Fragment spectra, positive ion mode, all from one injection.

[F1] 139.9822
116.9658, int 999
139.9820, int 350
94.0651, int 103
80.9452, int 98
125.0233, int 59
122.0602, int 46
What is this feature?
Reads as inorganic or metal-containing ion. Confidence 0.80. Retention 3.5 min.

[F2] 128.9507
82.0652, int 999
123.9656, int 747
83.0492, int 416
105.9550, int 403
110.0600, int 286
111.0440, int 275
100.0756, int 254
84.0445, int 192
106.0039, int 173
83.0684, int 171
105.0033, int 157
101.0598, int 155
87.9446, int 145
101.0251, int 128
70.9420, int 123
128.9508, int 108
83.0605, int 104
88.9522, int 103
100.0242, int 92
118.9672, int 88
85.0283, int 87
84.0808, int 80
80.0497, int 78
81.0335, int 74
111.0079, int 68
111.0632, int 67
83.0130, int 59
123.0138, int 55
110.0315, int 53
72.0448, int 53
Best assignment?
Not annotated. Retention 3.6 min.

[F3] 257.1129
257.1129, int 999 C11H17N2O5+ (precursor)
125.0709, int 619 C6H9N2O+
108.0443, int 513 C6H6NO+
240.0865, int 473 C11H14NO5+
149.0230, int 131 C8H5O3+
82.0652, int 90 C5H8N+
170.0571, int 79 C8H10O4+•
80.0496, int 41 C5H6N+
Which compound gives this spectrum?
Tentatively 1-(beta-Ribofuranosyl)-1,4-dihydronicotinamide, NC(=O)C1=CN(C2OC(CO)C(O)C2O)C=CC1 (C11H16N2O5, [M+H]+). Confidence 0.58. Retention 3.6 min.
Possible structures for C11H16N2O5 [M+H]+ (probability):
1-(beta-Ribofuranosyl)-1,4-dihydronicotinamide, NC(=O)C1=CN(C2OC(CO)C(O)C2O)C=CC1, p=0.58
NC(=O)C1=CN(C2(O)COC(CO)C2O)C=CC1, p=0.03
other, p=0.39

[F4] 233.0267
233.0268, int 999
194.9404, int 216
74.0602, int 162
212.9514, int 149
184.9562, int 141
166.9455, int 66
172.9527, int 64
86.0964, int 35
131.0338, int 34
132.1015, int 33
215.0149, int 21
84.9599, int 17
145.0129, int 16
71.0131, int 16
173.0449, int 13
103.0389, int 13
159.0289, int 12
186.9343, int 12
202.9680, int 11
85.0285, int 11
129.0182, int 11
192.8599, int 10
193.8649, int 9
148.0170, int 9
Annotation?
Reads as inorganic or metal-containing ion. Confidence 0.80. Retention 3.6 min.

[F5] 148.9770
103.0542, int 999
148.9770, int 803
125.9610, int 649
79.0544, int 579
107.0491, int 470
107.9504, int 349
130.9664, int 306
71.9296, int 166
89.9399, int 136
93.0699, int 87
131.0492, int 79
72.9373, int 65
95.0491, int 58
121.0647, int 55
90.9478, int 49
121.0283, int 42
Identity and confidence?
Probably not a sample metabolite as such: iron adduct ion, FeC2H7NO3+. Confidence 0.97. Retention 3.6 min.

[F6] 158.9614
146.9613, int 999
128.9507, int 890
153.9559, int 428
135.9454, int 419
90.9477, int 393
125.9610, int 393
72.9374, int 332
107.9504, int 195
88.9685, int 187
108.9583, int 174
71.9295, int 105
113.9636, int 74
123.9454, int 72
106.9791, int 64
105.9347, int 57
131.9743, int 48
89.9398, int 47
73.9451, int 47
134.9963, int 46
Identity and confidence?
Reads as inorganic or metal-containing ion. Confidence 0.80. Retention 3.6 min.

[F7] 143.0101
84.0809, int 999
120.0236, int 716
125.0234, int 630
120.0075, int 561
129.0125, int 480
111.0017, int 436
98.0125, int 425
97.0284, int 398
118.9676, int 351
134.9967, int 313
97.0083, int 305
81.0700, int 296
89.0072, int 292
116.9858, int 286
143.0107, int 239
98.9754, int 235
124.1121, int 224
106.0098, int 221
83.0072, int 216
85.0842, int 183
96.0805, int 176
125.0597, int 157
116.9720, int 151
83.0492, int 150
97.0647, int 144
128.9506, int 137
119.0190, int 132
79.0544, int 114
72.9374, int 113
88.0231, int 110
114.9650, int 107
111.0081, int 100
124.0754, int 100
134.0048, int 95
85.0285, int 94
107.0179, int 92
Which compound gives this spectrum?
Not annotated. Retention 3.7 min.

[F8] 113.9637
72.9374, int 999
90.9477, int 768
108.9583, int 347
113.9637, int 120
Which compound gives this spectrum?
Probably not a sample metabolite as such: iron adduct ion, FeC2H4NO+. Confidence 0.97. Retention 3.7 min.

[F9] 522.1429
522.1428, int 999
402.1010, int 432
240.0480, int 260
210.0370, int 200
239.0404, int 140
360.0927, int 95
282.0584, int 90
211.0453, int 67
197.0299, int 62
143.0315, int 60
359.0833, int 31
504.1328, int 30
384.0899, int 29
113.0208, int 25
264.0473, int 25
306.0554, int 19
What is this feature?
Formula candidates: C24H28NO10S+ (89% of fragment height). Retention 3.7 min.

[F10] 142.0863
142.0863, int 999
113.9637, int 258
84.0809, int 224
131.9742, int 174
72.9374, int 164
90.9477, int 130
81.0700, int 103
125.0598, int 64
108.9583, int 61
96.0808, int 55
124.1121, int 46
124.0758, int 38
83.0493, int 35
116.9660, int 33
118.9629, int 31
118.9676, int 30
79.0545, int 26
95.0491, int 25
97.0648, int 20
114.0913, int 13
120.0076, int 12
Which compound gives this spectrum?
Ion formula probably C7H12NO2+. Retention 3.7 min.

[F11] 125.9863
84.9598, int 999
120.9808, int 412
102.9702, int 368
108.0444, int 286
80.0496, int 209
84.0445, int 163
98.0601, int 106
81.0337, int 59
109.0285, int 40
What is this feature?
Probably not a sample metabolite as such: calcium adduct ion, CaC3H4NO2+. Confidence 0.65. Retention 3.7 min.

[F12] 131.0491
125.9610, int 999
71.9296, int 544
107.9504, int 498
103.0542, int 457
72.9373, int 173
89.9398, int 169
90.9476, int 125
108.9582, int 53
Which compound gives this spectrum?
Tentatively Cinnamic acid, O=C(O)C=Cc1ccccc1 (C9H8O2, [M+H-H2O]+). Some main peaks are unassigned, so the spectrum may be mixed. Retention 3.7 min.

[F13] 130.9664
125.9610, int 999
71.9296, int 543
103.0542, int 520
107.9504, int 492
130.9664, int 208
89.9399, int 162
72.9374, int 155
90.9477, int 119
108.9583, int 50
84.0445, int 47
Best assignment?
Reads as inorganic or metal-containing ion. Confidence 0.80. Retention 3.8 min.

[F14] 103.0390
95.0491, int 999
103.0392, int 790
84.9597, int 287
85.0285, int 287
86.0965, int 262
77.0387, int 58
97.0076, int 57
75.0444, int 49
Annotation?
Precursor loses H2O to 85.0285. Fragments with one fitting formula: 85.0285 C4H5O2+. Retention 3.8 min.

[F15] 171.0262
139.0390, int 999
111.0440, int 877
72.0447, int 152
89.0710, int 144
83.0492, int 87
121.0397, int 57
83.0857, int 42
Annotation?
Ion formula probably C5H8NaO5+. A better scan would help confirm this. Some main peaks are unassigned, so the spectrum may be mixed. Retention 3.9 min.

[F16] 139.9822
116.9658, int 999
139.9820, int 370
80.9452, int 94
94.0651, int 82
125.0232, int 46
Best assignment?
Reads as inorganic or metal-containing ion. Confidence 0.80. Retention 3.9 min.

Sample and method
Organism: Solanum lycopersicum
Instrument: Q Exactive
Study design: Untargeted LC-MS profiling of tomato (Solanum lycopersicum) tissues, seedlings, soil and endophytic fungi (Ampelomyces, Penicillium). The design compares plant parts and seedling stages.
Extract: methanol-water (1:1)
Method: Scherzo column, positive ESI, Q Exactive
Material: Stem
Dataset: Tomato Endophyte Positive Mode
